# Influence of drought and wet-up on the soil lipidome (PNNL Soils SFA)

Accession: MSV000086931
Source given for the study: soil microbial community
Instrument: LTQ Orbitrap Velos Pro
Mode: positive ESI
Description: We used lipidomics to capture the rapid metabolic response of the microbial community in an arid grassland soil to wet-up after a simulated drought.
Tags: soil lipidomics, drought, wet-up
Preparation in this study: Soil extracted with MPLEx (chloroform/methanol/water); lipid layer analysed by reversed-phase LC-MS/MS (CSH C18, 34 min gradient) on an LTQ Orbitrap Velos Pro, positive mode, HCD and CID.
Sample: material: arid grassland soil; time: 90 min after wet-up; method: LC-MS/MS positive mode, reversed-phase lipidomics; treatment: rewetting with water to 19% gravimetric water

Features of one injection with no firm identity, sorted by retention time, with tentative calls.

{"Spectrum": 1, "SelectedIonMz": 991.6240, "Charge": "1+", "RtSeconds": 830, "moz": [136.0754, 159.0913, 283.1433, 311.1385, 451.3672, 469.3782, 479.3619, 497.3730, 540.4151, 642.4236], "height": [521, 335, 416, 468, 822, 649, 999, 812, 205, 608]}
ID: Low-mass fragments fit 159.0913 C10H11N2+, 136.0754 C8H10NO+.

{"Spectrum": 2, "SelectedIonMz": 395.3660, "Charge": "1+", "RtSeconds": 831, "moz": [95.0851, 109.1009, 133.1010, 145.1010, 147.1167, 159.1166, 161.1323, 173.1321, 255.2103, 395.3662], "height": [54, 48, 86, 158, 130, 165, 58, 65, 51, 999], "assignment": ["C7H11+", "C8H13+", "C10H13+", "C11H13+", "C11H15+", "C12H15+", "C12H17+", "C13H17+", "C19H27+", "C29H47+ precursor"]}
ID: Best ion formula, uncertain: C29H47+. Class: Steroids and steroid derivatives. Estimated probability 0.88.
Chance of each structure: Ikshusterol, CCC(CCC(C)C1CCC2C3C(O)C=C4CC(O)CCC4(C)C3CCC12C)C(C)C as [M+H-2H2O]+ (19%); Stigmast-4-ene-3,6-diol, CCC(CCC(C)C1CCC2C3CC(O)C4=CC(O)CCC4(C)C3CCC12C)C(C)C as [M+H-2H2O]+ (4%); CCC(CCC(C)C1CCC2C3C=CC4=CC=CCC4(C)C3CCC12C)C(C)C as [M+H]+ (4%); something else (73%)

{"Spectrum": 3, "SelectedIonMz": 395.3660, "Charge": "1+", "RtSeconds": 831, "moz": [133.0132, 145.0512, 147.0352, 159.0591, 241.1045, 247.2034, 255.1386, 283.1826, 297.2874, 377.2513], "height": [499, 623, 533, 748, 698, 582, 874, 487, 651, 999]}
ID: Best ion formula, uncertain: C29H47+. This scan alone may not settle the call. Some main peaks are unassigned, so the spectrum may be mixed.

{"Spectrum": 4, "SelectedIonMz": 588.4645, "Charge": "1+", "RtSeconds": 832, "moz": [109.1007, 124.0059, 254.2477, 334.2405, 352.2507, 570.4540, 588.4643], "height": [24, 148, 24, 999, 997, 293, 169], "assignment": ["", "C2H6NO3S+", "", "C17H36NO3S+", "C17H38NO4S+", "C33H64NO4S+", "C33H66NO5S+ precursor"]}
ID: Tentatively CCCCCCC=CCCCCCCCC(=O)NC(CS(=O)(=O)O)C(O)CCCCCCCCCCCCCC or a related isomer (C33H65NO5S, [M+H]+). Class: Fatty Acyls. Estimated probability 0.59.
Chance of each structure for C33H65NO5S [M+H]+: CCCCCCC=CCCCCCCCC(=O)NC(CS(=O)(=O)O)C(O)CCCCCCCCCCCCCC (59%); something else (41%)

{"Spectrum": 5, "SelectedIonMz": 618.4745, "Charge": "1+", "RtSeconds": 832, "moz": [95.0851, 109.1008, 124.0060, 177.0542, 284.2579, 334.2406, 352.2509, 582.4536, 600.4649, 618.4758], "height": [74, 68, 116, 49, 62, 999, 402, 43, 629, 63], "assignment": ["C7H11+", "C8H13+", "C2H6NO3S+", "C10H9O3+", "C17H34NO2+", "C17H36NO3S+", "C17H38NO4S+", "C34H64NO4S+", "C34H66NO5S+", "C34H68NO6S+ precursor"]}
ID: Tentatively CCCCCCCCCCCC=CCCCCCCC(O)C(=O)NC(CS(=O)(=O)O)C(O)CCCCCCCCCC or a related isomer (C34H67NO6S, [M+H]+). Class: Fatty Acyls. Estimated probability 0.52.

{"Spectrum": 6, "SelectedIonMz": 551.3718, "Charge": "1+", "RtSeconds": 833, "moz": [203.1789, 221.0803, 225.0751, 279.1218, 293.1372, 359.1841, 425.2682, 427.2463, 483.3091, 533.2788], "height": [262, 999, 350, 335, 246, 252, 177, 727, 406, 304], "assignment": ["C15H23+", "C12H13O4+", "C11H13O5+", "C15H19O5+", "C16H21O5+", "C21H27O5+", "C27H37O4+", "C26H35O5+", "C30H43O5+", ""]}
ID: Best ion formula, uncertain: C35H51O5+. Class: Prenol lipids. Estimated probability 0.72.
Chance of each structure for C35H50O5 [M+H]+: CC(C)=CCCC1(C)C(CC=C(C)C)CC2(CC=C(C)C)C(=O)C1(C(=O)C(C)C)C(=O)C1=C2OC(C)(C)C2OC12 (in silico) (6%); CC(C)=CCCC(C)=CCC12CC3C(C4OC4(C)C)C(CC=C(C)C)(C1=O)C(=O)C(C(=O)C(C)C)(C2=O)C3(C)C (4%); something else (90%)

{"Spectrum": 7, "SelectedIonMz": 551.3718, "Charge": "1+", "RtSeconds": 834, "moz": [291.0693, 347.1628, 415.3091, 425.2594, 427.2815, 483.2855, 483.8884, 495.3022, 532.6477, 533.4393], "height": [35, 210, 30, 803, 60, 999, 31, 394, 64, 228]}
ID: Best ion formula, uncertain: C35H51O5+. This scan alone may not settle the call. Some main peaks are unassigned, so the spectrum may be mixed.

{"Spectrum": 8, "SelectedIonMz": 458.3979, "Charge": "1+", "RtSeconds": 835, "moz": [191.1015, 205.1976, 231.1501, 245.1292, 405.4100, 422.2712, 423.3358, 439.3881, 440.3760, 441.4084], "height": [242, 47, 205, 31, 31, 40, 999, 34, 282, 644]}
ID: The ion is C30H52NO2+. This scan alone may not settle the call. Some main peaks are unassigned, so the spectrum may be mixed.

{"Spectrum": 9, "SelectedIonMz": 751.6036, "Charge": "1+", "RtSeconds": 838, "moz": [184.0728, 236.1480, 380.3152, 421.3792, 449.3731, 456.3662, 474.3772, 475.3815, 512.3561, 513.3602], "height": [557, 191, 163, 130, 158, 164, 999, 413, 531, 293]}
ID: Not annotated.

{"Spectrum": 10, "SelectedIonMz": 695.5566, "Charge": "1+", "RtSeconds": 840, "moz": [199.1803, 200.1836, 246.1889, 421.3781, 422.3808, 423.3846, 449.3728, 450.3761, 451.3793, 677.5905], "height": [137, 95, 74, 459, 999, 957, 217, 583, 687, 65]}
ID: Reads as inorganic or metal-containing ion. This scan alone may not settle the call. Estimated probability 0.76.

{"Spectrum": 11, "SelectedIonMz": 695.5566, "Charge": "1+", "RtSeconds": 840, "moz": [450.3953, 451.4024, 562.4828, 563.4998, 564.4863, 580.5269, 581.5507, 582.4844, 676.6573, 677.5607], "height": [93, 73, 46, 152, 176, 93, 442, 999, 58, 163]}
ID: Reads as inorganic or metal-containing ion. This scan alone may not settle the call. Estimated probability 0.78.

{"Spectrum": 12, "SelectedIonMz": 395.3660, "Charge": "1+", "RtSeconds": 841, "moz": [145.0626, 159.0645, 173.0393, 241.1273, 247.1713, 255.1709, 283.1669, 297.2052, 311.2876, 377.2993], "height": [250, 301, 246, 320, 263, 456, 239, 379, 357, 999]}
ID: Best ion formula, uncertain: C29H47+. This scan alone may not settle the call. Some main peaks are unassigned, so the spectrum may be mixed.

{"Spectrum": 13, "SelectedIonMz": 618.4750, "Charge": "1+", "RtSeconds": 841, "moz": [95.0851, 109.1008, 123.1165, 124.0060, 284.2581, 334.2405, 352.2509, 582.4535, 600.4648, 618.4757], "height": [75, 71, 42, 112, 59, 999, 424, 42, 624, 66], "assignment": ["C7H11+", "C8H13+", "C9H15+", "C2H6NO3S+", "C17H34NO2+", "C17H36NO3S+", "C17H38NO4S+", "C34H64NO4S+", "C34H66NO5S+", "C34H68NO6S+ precursor"]}
ID: Tentatively CCCCCCCCCCCC=CCCCCCCC(O)C(=O)NC(CS(=O)(=O)O)C(O)CCCCCCCCCC or a related isomer (C34H67NO6S, [M+H]+). Class: Fatty Acyls. Estimated probability 0.52.

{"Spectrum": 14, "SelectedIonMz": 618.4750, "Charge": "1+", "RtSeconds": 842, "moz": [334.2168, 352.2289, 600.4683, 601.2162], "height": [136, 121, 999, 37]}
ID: The ion is C34H68NO6S+. This scan alone may not settle the call.

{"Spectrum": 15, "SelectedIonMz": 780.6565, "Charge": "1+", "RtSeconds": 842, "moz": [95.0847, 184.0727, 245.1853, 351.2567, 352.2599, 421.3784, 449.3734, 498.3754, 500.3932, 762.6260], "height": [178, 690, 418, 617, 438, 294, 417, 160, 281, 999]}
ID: Low-mass fragments fit 95.0847 C7H11+.

{"Spectrum": 16, "SelectedIonMz": 551.3717, "Charge": "1+", "RtSeconds": 843, "moz": [203.1789, 221.0805, 225.0750, 277.1427, 279.1225, 293.1379, 359.1845, 427.2468, 483.3098, 533.2793], "height": [314, 994, 351, 310, 363, 586, 367, 999, 609, 664], "assignment": ["C15H23+", "C12H13O4+", "C11H13O5+", "C16H21O4+", "C15H19O5+", "C16H21O5+", "C21H27O5+", "C26H35O5+", "C30H43O5+", ""]}
ID: Best ion formula, uncertain: C35H51O5+. Class: Prenol lipids. Estimated probability 0.72.
Chance of each structure for C35H50O5 [M+H]+: CC(C)=CCCC1(C)C(CC=C(C)C)CC2(CC=C(C)C)C(=O)C1(C(=O)C(C)C)C(=O)C1=C2OC(C)(C)C2OC12 (in silico) (6%); CC(C)=CCCC(C)=CCC12CC3C(C4OC4(C)C)C(CC=C(C)C)(C1=O)C(=O)C(C(=O)C(C)C)(C2=O)C3(C)C (4%); something else (90%)

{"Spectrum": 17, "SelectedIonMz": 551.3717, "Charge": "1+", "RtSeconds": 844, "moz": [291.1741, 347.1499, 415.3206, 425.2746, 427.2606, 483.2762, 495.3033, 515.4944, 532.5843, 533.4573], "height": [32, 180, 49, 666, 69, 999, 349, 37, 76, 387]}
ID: Best ion formula, uncertain: C35H51O5+. This scan alone may not settle the call. Some main peaks are unassigned, so the spectrum may be mixed.

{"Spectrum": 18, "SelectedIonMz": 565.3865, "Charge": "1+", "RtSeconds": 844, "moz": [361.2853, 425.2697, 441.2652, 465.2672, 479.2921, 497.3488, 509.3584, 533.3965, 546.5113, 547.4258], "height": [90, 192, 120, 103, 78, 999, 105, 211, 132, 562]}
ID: The ion is C36H53O5+. This scan alone may not settle the call. Some main peaks are unassigned, so the spectrum may be mixed.

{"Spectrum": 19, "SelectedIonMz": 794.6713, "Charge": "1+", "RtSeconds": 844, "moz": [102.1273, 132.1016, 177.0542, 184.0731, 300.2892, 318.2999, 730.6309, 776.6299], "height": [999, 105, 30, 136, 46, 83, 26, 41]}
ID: Low-mass fragments fit 132.1016 C6H14NO2+, 102.1273 C6H16N+.

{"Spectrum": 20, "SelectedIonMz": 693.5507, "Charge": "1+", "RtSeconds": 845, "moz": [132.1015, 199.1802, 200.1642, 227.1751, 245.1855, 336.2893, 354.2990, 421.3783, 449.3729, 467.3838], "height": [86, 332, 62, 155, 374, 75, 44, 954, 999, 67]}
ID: Low-mass fragments fit 132.1015 C6H14NO2+. Formula candidates: C37H78N2O7P+ (96% of fragment height).

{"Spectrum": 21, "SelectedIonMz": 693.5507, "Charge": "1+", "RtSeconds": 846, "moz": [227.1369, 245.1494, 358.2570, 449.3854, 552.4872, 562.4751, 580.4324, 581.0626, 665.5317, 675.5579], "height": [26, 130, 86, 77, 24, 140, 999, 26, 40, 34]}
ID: Formula candidates: C37H78N2O7P+ (81% of fragment height).

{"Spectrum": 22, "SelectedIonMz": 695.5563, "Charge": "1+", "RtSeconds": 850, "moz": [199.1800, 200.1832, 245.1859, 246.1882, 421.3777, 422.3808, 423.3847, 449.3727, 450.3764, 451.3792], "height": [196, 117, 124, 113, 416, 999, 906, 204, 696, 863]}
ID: Reads as inorganic or metal-containing ion. This scan alone may not settle the call. Estimated probability 0.78.

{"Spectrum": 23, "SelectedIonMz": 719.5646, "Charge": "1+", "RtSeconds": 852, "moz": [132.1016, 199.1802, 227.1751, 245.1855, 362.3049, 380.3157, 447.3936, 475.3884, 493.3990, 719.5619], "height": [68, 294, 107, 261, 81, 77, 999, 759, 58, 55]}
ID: Low-mass fragments fit 132.1016 C6H14NO2+. Formula candidates: C39H80N2O7P+ (96% of fragment height).

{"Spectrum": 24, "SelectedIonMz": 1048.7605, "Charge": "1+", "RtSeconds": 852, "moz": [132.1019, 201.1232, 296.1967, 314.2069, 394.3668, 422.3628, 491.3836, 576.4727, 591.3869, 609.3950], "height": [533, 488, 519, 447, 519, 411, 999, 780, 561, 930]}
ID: Low-mass fragments fit 132.1019 C6H14NO2+.

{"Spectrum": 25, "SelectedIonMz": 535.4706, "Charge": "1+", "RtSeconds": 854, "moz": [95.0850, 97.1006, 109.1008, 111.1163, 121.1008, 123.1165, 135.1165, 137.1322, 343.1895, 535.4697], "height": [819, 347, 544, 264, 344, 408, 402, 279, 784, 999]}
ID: Low-mass fragments fit 137.1322 C10H17+, 135.1165 C10H15+, 123.1165 C9H15+, 121.1008 C9H13+, 111.1163 C8H15+, 109.1008 C8H13+, 97.1006 C7H13+, 95.0850 C7H11+.

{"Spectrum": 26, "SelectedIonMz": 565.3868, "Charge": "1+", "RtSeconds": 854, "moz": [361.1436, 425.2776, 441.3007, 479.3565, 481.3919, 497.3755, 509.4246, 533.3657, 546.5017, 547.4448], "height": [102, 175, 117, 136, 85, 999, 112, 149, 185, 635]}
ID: The ion is C36H53O5+. This scan alone may not settle the call.

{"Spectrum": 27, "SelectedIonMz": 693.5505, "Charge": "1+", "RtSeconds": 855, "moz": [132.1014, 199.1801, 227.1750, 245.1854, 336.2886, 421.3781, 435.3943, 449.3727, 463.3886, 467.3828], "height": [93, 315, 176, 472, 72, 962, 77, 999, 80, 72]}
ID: Low-mass fragments fit 132.1014 C6H14NO2+. Formula candidates: C37H78N2O7P+ (96% of fragment height).

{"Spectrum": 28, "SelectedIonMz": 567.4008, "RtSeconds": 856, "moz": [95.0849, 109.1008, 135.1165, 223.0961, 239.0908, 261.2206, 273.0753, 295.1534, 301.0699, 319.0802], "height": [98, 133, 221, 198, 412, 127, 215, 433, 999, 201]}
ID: Low-mass fragments fit 135.1165 C10H15+, 109.1008 C8H13+, 95.0849 C7H11+.

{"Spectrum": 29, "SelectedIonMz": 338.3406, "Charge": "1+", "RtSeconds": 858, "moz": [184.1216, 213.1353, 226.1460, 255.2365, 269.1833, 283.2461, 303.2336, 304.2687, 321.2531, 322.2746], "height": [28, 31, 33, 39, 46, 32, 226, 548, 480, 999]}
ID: Best ion formula, uncertain: C22H44NO+. This scan alone may not settle the call. Some main peaks are unassigned, so the spectrum may be mixed.

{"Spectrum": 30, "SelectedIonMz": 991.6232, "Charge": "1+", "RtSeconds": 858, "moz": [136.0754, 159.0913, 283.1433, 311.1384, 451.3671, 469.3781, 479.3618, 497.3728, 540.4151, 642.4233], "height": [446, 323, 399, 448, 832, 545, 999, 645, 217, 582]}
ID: Low-mass fragments fit 159.0913 C10H11N2+, 136.0754 C8H10NO+.

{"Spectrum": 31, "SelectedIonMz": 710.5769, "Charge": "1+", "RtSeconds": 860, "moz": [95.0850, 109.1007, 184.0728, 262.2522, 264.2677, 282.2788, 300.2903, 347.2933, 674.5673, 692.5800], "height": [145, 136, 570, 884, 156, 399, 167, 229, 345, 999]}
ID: Low-mass fragments fit 109.1007 C8H13+, 95.0850 C7H11+.

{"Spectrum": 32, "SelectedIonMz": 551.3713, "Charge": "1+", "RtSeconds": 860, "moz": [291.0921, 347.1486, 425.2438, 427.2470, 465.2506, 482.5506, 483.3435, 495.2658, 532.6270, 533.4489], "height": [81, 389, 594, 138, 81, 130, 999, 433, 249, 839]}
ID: Best ion formula, uncertain: C35H51O5+. This scan alone may not settle the call. Some main peaks are unassigned, so the spectrum may be mixed.

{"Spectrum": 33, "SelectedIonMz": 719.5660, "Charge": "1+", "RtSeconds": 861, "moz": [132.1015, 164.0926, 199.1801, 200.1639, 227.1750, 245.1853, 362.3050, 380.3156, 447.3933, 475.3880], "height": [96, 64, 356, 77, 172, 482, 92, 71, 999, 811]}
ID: Low-mass fragments fit 164.0926 C7H10N5+, 132.1015 C6H14NO2+. Formula candidates: C41H75N4O6+ (94% of fragment height).

{"Spectrum": 34, "SelectedIonMz": 675.6743, "Charge": "1+", "RtSeconds": 862, "moz": [95.0852, 109.1012, 121.1013, 123.1163, 135.1161, 321.3143, 338.3414, 403.3680, 516.4510, 657.5703], "height": [419, 332, 286, 423, 326, 586, 836, 622, 999, 336], "assignment": ["C7H11+", "C8H13+", "C9H13+", "C9H15+", "C10H15+", "C22H41O+", "C22H44NO+", "", "", ""]}
ID: Best ion formula, uncertain: C44H87N2O2+. This ion alone may not settle the call. Estimated probability 0.81.
